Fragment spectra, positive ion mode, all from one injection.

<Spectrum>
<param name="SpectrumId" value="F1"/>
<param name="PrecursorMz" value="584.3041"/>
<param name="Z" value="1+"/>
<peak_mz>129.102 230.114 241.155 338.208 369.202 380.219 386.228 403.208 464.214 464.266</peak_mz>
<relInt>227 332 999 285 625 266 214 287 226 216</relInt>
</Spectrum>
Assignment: Tentative composition C25H42N7O9+. It comes off at 0.6 min.
Peaks: 464.214 C21H30N5O7+; 386.228 C18H32N3O6+; 380.219 C19H30N3O5+; 369.202 C18H29N2O6+; 338.208 C17H28N3O4+; 241.155 C12H21N2O3+; 129.102 C6H13N2O+

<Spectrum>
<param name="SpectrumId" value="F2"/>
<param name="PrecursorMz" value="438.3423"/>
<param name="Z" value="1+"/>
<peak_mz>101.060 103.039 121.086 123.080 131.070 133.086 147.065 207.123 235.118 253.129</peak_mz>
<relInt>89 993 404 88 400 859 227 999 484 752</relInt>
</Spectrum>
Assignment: C22H48NO7+; most likely C22H44O7 as [M+NH4]+. No structure assigned. Likely class: Carboxylic acids and derivatives. It comes off at 7.8 min.
Candidates for C22H44O7 [M+NH4]+, with the chance of each: 3,6,9,12,15-Pentaoxaheptacosanoicacid, CCCCCCCCCCCCOCCOCCOCCOCCOCC(=O)O 15%; CCCCCCCCCCCCOC(=O)COCCOCCOCCOCCO (in silico) 4%; none of these 81%
Peaks: 253.129 C10H21O7+; 235.118 C10H19O6+; 207.123 C9H19O5+; 147.065 C6H11O4+; 133.086 C6H13O3+; 131.070 C6H11O3+; 123.080 C8H11O+; 121.086 C5H13O3+; 103.039 C4H7O3+; 101.060 C5H9O2+

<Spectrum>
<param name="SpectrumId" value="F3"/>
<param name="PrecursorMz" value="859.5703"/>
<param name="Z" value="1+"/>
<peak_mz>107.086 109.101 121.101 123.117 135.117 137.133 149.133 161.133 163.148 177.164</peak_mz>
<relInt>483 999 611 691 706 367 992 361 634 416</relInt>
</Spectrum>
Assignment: Small ions: 163.148 C12H19+, 161.133 C12H17+, 149.133 C11H17+, 137.133 C10H17+, 135.117 C10H15+, 123.117 C9H15+, 121.101 C9H13+, 109.101 C8H13+, 107.086 C8H11+. It comes off at 7.7 min.

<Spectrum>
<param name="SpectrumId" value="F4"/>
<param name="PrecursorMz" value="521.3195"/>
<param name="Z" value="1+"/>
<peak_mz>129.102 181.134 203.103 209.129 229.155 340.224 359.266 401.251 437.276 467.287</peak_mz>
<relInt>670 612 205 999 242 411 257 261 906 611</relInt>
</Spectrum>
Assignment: Tentative composition C23H45N4O9+. It comes off at 0.6 min.
Peaks: 467.287 C23H39N4O6+ loss of 3 H2O; 401.251 C19H35N3O6+•; 359.266 C17H35N4O4+; 340.224 C17H30N3O4+; 229.155 C11H21N2O3+; 209.129 C11H17N2O2+; 203.103 C8H15N2O4+; 181.134 C10H17N2O+; 129.102 C6H13N2O+

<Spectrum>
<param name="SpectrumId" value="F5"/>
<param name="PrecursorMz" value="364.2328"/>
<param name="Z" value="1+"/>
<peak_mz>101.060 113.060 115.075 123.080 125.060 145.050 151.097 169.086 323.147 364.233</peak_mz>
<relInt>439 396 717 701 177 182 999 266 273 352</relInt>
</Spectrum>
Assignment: C17H34NO7+; most likely C17H30O7 as [M+NH4]+. No structure assigned. It comes off at 8.5 min.
Peaks: 364.233 C17H34NO7+ (precursor); 169.086 C9H13O3+; 151.097 C6H15O4+; 145.050 C6H9O4+; 125.060 C7H9O2+; 123.080 C8H11O+; 115.075 C6H11O2+; 113.060 C6H9O2+; 101.060 C5H9O2+

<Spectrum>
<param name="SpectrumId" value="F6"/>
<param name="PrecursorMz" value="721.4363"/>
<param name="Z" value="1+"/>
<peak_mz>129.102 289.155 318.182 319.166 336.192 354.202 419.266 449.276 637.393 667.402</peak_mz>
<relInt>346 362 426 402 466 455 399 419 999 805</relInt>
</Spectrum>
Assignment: Small ions: 129.102 C6H13N2O+. Tentative formulas, best first: C32H61N6O12+ (91% of fragment height). It comes off at 2.3 min.

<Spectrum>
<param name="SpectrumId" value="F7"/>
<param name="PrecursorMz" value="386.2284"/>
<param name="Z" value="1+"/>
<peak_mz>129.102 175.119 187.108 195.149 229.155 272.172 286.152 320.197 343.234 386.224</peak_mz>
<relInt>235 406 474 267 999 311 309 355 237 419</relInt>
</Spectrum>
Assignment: Tentative composition C18H32N3O6+. Another ion of the same compound would help confirm this. It comes off at 0.6 min.
Peaks: 320.197 C17H26N3O3+ loss of CH6O3; 286.152 C13H22N2O5+•; 229.155 C11H21N2O3+; 195.149 C11H19N2O+; 187.108 C8H15N2O3+; 129.102 C6H13N2O+

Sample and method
Organism or sample type: Variovorax sp. OK212
Acquired on: Q Exactive
Run details: material: culture supernatant; strain: Variovorax sp. OK212; medium: R2A; method: C18 reverse phase, positive mode, Q Exactive; extract: methanol-water (1:1)
Title: Populus trees 153 microbial isolates
MassIVE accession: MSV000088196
